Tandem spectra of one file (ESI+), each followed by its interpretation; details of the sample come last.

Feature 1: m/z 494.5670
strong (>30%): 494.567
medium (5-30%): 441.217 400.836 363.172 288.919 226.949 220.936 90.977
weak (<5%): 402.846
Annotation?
Reads as inorganic or metal-containing ion. This scan alone may not settle the call. Eluted at 495 s.

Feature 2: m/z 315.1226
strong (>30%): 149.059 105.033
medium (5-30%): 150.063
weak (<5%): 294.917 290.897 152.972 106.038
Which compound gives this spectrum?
Likely Diethylene glycol dibenzoate, O=C(OCCOCCOC(=O)c1ccccc1)c1ccccc1 or a close isomer (C18H18O5, [M+H]+). Eluted at 317 s.
Possible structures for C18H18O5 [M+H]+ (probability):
  Diethylene glycol dibenzoate, O=C(OCCOCCOC(=O)c1ccccc1)c1ccccc1, p=0.42
  none of these, p=0.58
Assigned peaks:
  m/z 105.033 C7H5O+
  m/z 149.059 C9H9O2+

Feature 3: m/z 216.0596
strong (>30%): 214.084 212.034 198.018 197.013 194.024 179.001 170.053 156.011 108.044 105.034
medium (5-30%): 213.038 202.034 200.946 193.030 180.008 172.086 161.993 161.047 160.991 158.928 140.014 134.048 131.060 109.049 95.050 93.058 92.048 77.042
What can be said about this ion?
Probably not a sample metabolite as such: calcium adduct ion, CaC7H16N2OS+. Eluted at 230 s.

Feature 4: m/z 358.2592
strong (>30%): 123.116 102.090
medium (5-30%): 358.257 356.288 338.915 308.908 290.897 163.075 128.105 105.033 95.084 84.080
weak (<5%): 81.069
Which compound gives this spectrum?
Ranked ion formulas (unconfirmed): C19H36NO5+ (score 0.65, explains 70%). The first would be C19H35NO5 as [M+H]+. Under C19H36NO5+: fragment formulas: 163.075 C10H11O2+, 123.116 C9H15+, 105.033 C7H5O+, 102.090 C5H12NO+, 95.084 C7H11+, 84.080 C5H10N+, 81.069 C6H9+. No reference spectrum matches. Eluted at 233 s.

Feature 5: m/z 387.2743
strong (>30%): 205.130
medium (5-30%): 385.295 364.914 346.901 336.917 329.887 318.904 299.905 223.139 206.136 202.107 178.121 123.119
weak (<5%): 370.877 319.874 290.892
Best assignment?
Ion formula probably C20H36N4NaO2+. Eluted at 218 s.
Assigned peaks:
  m/z 123.119 C9H15+
  m/z 205.130 C10H18N2NaO+

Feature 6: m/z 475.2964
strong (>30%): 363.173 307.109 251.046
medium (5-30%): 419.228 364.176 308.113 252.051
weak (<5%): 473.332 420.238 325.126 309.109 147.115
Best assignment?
[M+H]+ of C28H43O4P; best candidate, uncertain: bis(2,4-ditert-butylphenyl) hydrogen phosphate, CC(C)(C)c1ccc(OP(=O)(O)Oc2ccc(C(C)(C)C)cc2C(C)(C)C)c(C(C)(C)C)c1. Eluted at 470 s.
Possible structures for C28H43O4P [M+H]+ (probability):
  bis(2,4-ditert-butylphenyl) hydrogen phosphate, CC(C)(C)c1ccc(OP(=O)(O)Oc2ccc(C(C)(C)C)cc2C(C)(C)C)c(C(C)(C)C)c1, p=0.57
  none of these, p=0.43
Assigned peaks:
  m/z 147.115 C11H15+
  m/z 251.046 C12H12O4P+
  m/z 307.109 C16H20O4P+
  m/z 363.173 C20H28O4P+

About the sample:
Instrument: impact
Sample metadata: run type: blank; method: C18 reverse phase, positive ESI, Bruker Maxis Impact
Dataset: SEED Grants - - Fecal
